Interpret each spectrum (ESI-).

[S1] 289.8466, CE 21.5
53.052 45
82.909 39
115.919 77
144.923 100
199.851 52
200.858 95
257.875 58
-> Reads as inorganic or metal-containing ion. Elutes at 39.6 min.

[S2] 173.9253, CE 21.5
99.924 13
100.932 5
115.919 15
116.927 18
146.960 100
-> Reads as inorganic or metal-containing ion. Elutes at 39.6 min.

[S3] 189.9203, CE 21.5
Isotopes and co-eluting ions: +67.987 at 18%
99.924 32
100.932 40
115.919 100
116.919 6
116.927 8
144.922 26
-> Reads as inorganic or metal-containing ion. Elutes at 39.6 min.

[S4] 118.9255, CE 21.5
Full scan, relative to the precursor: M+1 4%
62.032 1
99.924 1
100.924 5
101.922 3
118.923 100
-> Reads as inorganic or metal-containing ion. Elutes at 39.6 min.

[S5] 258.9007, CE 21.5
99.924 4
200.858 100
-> Reads as inorganic or metal-containing ion. This scan alone may not settle the call. Elutes at 39.7 min.

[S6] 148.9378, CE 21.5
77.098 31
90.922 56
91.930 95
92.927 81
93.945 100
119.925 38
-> Reads as inorganic or metal-containing ion. The spectrum may be mixed. Elutes at 39.7 min.

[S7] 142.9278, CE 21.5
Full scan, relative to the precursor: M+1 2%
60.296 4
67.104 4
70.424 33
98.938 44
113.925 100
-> Reads as inorganic or metal-containing ion. This scan alone may not settle the call. Elutes at 39.7 min.

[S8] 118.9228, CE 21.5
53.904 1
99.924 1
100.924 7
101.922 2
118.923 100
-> Reads as inorganic or metal-containing ion. Elutes at 39.7 min.

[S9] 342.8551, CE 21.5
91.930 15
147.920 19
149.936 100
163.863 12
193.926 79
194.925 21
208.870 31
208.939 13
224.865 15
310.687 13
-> Reads as inorganic or metal-containing ion. Elutes at 39.7 min.

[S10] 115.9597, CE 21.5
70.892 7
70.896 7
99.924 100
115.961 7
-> Reads as inorganic or metal-containing ion. This scan alone may not settle the call. The spectrum may be mixed. Elutes at 39.7 min.

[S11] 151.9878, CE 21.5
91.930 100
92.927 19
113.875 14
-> Reads as inorganic or metal-containing ion. This scan alone may not settle the call. Elutes at 39.7 min.

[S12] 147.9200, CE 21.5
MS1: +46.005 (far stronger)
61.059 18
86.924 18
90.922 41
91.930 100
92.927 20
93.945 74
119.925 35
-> Reads as inorganic or metal-containing ion. Elutes at 39.7 min.

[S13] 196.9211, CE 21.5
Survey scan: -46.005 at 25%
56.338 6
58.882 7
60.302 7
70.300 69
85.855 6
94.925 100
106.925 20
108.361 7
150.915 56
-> Reads as inorganic or metal-containing ion. This scan alone may not settle the call. Elutes at 39.8 min.

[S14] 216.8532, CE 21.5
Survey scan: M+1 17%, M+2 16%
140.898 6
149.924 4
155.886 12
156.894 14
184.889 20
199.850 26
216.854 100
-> Reads as inorganic or metal-containing ion. Elutes at 39.8 min.

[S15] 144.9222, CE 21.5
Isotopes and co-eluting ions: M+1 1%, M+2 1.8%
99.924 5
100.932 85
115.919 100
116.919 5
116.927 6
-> Reads as inorganic or metal-containing ion. Elutes at 39.8 min.

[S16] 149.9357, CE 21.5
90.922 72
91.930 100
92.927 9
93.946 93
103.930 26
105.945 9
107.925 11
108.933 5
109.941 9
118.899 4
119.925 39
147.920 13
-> Reads as inorganic or metal-containing ion. Elutes at 39.8 min.

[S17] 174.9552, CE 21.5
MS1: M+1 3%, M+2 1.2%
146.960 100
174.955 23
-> Likely calcium adduct ion: CaC3H3O6-. Elutes at 39.8 min.

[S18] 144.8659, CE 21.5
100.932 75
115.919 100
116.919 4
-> Reads as inorganic or metal-containing ion. The spectrum may be mixed. Elutes at 39.8 min.

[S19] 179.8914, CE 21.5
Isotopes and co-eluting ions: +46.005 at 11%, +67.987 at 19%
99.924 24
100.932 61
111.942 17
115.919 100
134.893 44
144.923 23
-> Reads as inorganic or metal-containing ion. Elutes at 39.8 min.

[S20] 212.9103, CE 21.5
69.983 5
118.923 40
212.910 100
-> Reads as inorganic or metal-containing ion. Elutes at 39.8 min.

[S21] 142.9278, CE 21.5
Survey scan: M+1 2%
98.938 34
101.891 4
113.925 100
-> Reads as inorganic or metal-containing ion. Elutes at 39.9 min.

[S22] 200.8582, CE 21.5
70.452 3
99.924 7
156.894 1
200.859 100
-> Reads as inorganic or metal-containing ion. This scan alone may not settle the call. Elutes at 39.9 min.

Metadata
Organism: Solanum lycopersicum
Instrument: Thermo Q Exactive Plus Orbitrap
Preparation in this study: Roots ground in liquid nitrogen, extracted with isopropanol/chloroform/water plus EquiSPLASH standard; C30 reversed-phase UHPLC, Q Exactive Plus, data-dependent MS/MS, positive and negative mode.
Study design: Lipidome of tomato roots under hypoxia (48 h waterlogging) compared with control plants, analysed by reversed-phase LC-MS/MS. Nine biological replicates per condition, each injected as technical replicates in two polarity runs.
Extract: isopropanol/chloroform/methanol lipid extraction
Treatment: hypoxia (48 h waterlogging)
Material: roots
Method: C30 reversed phase, negative mode
Strain: Moneymaker
Project: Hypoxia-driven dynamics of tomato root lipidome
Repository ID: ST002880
